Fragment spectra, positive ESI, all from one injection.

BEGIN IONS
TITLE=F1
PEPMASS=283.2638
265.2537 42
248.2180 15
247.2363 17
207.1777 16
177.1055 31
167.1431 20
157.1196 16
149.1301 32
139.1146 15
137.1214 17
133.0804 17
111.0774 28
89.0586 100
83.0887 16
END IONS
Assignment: Tentative composition C18H35O2+. Much of the strong signal is not assigned to this ion. RT = 95 s

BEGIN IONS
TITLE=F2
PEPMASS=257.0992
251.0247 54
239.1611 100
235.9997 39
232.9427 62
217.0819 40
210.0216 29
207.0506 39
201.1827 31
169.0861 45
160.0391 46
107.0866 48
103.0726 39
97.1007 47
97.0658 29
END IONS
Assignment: Fragments with one fitting formula: 97.1007 C7H13+. No confident formula. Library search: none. RT = 123 s

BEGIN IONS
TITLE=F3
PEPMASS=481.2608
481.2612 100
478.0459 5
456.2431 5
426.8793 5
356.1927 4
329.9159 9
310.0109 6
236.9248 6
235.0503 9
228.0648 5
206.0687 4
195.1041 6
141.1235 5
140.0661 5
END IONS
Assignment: The ion is C20H42NaO11+. This ion alone may not settle the call. RT = 126 s

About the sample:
Organism or sample type: Homo sapiens
MS platform: maXis
Method: maXis QTOF LC-MS
Data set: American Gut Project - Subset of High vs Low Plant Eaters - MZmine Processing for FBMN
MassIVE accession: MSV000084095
